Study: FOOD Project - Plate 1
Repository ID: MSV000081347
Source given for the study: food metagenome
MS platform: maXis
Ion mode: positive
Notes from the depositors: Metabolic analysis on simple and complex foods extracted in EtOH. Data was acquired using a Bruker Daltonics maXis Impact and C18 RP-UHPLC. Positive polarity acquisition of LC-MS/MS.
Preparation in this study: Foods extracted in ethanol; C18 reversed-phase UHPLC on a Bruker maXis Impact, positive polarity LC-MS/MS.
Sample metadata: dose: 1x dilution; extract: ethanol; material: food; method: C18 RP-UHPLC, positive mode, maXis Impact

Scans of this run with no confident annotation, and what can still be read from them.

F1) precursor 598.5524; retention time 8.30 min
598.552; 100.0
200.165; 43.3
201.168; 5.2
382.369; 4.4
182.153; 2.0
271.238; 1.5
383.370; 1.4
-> Best ion formula, uncertain: C35H72N3O4+. Confidence 0.50.
Fragment ions: 182.153 C11H20NO+; 200.165 C11H22NO2+; 382.369 C24H48NO2+; 598.552 C35H72N3O4+ precursor

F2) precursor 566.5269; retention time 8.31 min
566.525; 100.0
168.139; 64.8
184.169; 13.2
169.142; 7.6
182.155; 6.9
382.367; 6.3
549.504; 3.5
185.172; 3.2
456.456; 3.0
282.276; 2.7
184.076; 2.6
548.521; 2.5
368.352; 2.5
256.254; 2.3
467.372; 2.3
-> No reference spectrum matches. Ranked ion formulas (unconfirmed): C34H68N3O3+ (score 0.77, explains 56%). The first would be C34H67N3O3 as [M+H]+. Assuming C34H68N3O3+: main product ions: 456.456 C32H58N+, 382.367 C24H48NO2+, 184.169 C11H22NO+, 168.139 C10H18NO+.

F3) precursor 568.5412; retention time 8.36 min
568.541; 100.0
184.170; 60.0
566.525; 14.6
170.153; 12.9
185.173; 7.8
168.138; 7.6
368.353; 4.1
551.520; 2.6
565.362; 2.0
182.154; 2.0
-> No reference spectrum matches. Ranked ion formulas (unconfirmed): C34H70N3O3+ (score 0.26, explains 54%).

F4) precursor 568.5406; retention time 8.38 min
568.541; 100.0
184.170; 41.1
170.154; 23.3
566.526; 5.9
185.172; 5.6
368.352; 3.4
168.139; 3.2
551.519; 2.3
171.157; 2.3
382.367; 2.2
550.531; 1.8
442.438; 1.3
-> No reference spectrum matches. Ranked ion formulas (unconfirmed): C34H70N3O3+ (score 0.21, explains 66%). Low-mass fragments fit 170.154 C10H20NO+.

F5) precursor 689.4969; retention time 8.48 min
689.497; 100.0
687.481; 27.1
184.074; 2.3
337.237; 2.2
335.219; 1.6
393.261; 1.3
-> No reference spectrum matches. Ranked ion formulas (unconfirmed): C39H70NaO8+ (score 0.38, explains 94%).

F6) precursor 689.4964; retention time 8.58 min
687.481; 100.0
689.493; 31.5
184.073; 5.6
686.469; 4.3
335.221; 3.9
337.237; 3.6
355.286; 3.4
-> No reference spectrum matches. Ranked ion formulas (unconfirmed): C39H70NaO8+ (score 0.47, explains 85%).

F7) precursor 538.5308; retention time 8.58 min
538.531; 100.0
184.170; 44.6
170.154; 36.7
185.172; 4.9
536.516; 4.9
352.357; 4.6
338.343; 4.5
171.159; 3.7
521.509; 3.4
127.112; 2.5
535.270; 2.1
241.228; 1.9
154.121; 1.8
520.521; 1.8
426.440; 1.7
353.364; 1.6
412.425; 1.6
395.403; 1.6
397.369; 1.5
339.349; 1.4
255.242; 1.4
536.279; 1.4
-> C33H68N3O2+; most likely C33H67N3O2 as [M+H]+. No structure assigned. Confidence 0.79.
Fragment ions: 127.112 C8H15O+; 170.154 C10H20NO+; 184.170 C11H22NO+; 241.228 C14H29N2O+; 338.343 C22H44NO+; 352.357 C23H46NO+; 538.531 C33H68N3O2+ precursor

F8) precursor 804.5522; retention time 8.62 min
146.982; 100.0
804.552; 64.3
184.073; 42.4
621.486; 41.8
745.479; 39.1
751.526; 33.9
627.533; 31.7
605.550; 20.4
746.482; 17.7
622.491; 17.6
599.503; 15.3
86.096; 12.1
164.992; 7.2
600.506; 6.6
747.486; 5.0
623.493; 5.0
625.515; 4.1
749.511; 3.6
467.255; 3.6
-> C44H80NNaO8P+; most likely C44H80NO8P as [M+Na]+. No structure assigned. Confidence 0.80.
Fragment ions: 86.096 C5H12N+; 146.982 C2H5NaO4P+; 164.992 C2H7NaO5P+; 745.479 C41H71NaO8P+ loss of C3H9N; 804.552 C44H80NNaO8P+ precursor

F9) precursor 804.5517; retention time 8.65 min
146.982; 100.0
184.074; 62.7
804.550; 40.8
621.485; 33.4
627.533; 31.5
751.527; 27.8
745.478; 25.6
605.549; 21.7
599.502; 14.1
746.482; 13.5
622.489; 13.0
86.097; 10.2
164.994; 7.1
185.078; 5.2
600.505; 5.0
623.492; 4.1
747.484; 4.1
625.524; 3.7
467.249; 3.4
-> C44H80NNaO8P+; most likely C44H80NO8P as [M+Na]+. No structure assigned. Likely class: Glycerophospholipids. Confidence 0.80.
Fragment ions: 86.097 C5H12N+; 146.982 C2H5NaO4P+; 745.478 C41H71NaO8P+ loss of C3H9N; 804.550 C44H80NNaO8P+ precursor

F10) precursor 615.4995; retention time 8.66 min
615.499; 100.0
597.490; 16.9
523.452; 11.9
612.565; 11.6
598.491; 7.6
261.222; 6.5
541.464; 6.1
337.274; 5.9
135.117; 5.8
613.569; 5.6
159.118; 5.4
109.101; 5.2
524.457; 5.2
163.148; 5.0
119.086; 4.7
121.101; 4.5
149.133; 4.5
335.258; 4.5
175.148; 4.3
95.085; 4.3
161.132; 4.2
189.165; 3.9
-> C39H67O5+; most likely C39H66O5 as [M+H]+. No structure assigned. Confidence 0.85.
Fragment ions: 95.085 C7H11+; 109.101 C8H13+; 119.086 C9H11+; 121.101 C9H13+; 135.117 C10H15+; 149.133 C11H17+; 159.118 C12H15+; 161.132 C12H17+; 163.148 C12H19+; 175.148 C13H19+; 189.165 C14H21+; 261.222 C18H29O+; 335.258 C21H35O3+; 337.274 C21H37O3+; 523.452 C36H59O2+ loss of C3H8O3; 541.464 C36H61O3+ loss of C3H6O2; 597.490 C39H65O4+ loss of H2O; 615.499 C39H67O5+ precursor

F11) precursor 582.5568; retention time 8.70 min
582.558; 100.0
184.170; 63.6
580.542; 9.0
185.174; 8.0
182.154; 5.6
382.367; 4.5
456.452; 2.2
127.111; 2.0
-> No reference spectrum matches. Ranked ion formulas (unconfirmed): C35H72N3O3+ (score 0.85, explains 69%). The first would be C35H71N3O3 as [M+H]+. Assuming C35H72N3O3+: main product ions: 382.367 C24H48NO2+, 184.170 C11H22NO+, 182.154 C11H20NO+.

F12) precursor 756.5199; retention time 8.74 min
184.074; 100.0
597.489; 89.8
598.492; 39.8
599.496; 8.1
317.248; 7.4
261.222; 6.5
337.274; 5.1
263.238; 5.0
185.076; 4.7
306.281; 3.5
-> Tentatively the lipid PE 36:4;O (C41H74NO9P, [M+H]+). Confidence 0.61.
Fragment ions: 261.222 C18H29O+; 317.248 C21H33O2+; 337.274 C21H37O3+; 597.489 C39H65O4+

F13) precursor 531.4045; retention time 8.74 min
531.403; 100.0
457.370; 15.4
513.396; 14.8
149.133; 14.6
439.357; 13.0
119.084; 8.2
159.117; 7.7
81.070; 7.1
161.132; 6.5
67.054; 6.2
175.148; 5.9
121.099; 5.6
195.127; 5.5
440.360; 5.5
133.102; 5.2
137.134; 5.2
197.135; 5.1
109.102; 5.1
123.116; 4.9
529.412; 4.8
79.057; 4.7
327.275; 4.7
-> The ion is C33H55O5+.

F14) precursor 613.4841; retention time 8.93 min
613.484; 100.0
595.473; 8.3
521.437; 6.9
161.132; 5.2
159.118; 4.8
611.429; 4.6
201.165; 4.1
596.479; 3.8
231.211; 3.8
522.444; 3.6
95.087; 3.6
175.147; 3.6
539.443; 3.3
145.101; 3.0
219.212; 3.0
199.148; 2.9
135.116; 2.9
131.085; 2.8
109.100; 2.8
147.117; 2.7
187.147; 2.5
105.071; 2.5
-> Best ion formula, uncertain: C39H65O5+. Confidence 0.58.
Fragment ions: 105.071 C8H9+; 131.085 C10H11+; 145.101 C11H13+; 147.117 C11H15+; 159.118 C12H15+; 161.132 C12H17+; 175.147 C13H19+; 199.148 C15H19+; 231.211 C17H27+; 521.437 C36H57O2+ loss of C3H8O3; 522.444 C36H58O2+•; 595.473 C39H63O4+ loss of H2O; 613.484 C39H65O5+ precursor

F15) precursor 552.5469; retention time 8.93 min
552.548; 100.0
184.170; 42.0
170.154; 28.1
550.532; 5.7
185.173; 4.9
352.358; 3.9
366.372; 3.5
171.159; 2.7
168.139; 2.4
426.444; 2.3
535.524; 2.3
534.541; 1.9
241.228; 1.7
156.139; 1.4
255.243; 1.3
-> C34H70N3O2+; most likely C34H69N3O2 as [M+H]+. No structure assigned. This scan alone may not settle the call. Confidence 0.75.
Fragment ions: 168.139 C10H18NO+; 170.154 C10H20NO+; 184.170 C11H22NO+; 241.228 C14H29N2O+; 352.358 C23H46NO+; 366.372 C24H48NO+; 552.548 C34H70N3O2+ precursor

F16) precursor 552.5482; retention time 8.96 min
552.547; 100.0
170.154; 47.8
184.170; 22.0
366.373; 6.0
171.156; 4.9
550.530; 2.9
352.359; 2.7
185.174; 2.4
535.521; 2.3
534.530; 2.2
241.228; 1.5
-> C34H70N3O2+; most likely C34H69N3O2 as [M+H]+. No structure assigned. Likely class: Fatty Acyls. This scan alone may not settle the call. Confidence 0.74.
Fragment ions: 170.154 C10H20NO+; 184.170 C11H22NO+; 352.359 C23H46NO+; 366.373 C24H48NO+; 535.521 C34H67N2O2+ loss of NH3; 552.547 C34H70N3O2+ precursor

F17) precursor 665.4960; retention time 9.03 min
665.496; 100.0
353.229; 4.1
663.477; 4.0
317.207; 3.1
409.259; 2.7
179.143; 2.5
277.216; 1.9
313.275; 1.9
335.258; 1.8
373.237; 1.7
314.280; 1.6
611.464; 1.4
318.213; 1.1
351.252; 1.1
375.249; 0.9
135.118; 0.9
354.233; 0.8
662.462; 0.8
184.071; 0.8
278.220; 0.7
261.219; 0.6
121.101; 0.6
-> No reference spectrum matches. Formula: undetermined. Neutral losses: 3 H2O to 611.464. Low-mass fragments fit 121.101 C9H13+.

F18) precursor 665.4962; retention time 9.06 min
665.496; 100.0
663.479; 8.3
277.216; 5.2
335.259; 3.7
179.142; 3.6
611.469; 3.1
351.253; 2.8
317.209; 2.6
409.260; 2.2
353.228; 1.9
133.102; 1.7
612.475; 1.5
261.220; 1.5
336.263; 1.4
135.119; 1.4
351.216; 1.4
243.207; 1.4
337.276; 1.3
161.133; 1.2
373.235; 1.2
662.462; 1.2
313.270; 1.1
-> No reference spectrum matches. Formula: undetermined.

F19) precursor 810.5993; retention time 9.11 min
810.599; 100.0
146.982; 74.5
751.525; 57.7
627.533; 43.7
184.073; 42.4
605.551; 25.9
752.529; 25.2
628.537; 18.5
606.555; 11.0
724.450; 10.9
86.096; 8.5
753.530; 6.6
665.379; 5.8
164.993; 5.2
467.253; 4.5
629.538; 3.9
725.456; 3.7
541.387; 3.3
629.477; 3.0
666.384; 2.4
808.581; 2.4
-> Best ion formula, uncertain: C44H86NNaO8P+. This scan alone may not settle the call. Confidence 0.85.
Fragment ions: 86.096 C5H12N+; 146.982 C2H5NaO4P+; 164.993 C2H7NaO5P+; 467.253 C23H41NaO6P+; 541.387 C27H58O8P+; 605.551 C39H73O4+; 751.525 C41H77NaO8P+ loss of C3H9N; 810.599 C44H86NNaO8P+ precursor

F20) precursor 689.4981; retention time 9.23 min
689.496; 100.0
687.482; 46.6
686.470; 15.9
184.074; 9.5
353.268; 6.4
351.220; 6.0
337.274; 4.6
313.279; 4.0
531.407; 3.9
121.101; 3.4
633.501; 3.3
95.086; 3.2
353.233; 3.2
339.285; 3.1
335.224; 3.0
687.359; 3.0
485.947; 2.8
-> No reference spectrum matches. Formula: undetermined. Low-mass fragments fit 121.101 C9H13+, 95.086 C7H11+.

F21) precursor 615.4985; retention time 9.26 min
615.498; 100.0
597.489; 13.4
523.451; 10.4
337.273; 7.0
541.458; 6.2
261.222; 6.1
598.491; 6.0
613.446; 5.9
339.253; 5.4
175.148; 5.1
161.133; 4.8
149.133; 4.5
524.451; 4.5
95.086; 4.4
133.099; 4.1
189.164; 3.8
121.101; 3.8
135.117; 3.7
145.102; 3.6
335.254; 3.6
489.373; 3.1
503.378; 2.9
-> C39H67O5+; most likely C39H66O5 as [M+H]+. No structure assigned. Confidence 0.81.
Fragment ions: 95.086 C7H11+; 121.101 C9H13+; 135.117 C10H15+; 145.102 C11H13+; 149.133 C11H17+; 161.133 C12H17+; 175.148 C13H19+; 189.164 C14H21+; 261.222 C18H29O+; 337.273 C21H37O3+; 339.253 C20H35O4+; 523.451 C36H59O2+ loss of C3H8O3; 597.489 C39H65O4+ loss of H2O; 615.498 C39H67O5+ precursor

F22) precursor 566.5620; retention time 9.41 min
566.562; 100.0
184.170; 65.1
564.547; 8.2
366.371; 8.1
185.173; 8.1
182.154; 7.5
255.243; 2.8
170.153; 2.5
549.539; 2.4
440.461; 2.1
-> C35H72N3O2+; most likely C35H71N3O2 as [M+H]+. No structure assigned. Likely class: Fatty Acyls. Confidence 0.86.
Chance of each structure for C35H71N3O2 [M+H]+: CCCCCCCCCCCCCCCCCCCC(=O)NCCCCNCCCNC(=O)CCCCCCC (in silico) (0.14); other (0.86)
Fragment ions: 182.154 C11H20NO+; 184.170 C11H22NO+; 255.243 C15H31N2O+; 566.562 C35H72N3O2+ precursor
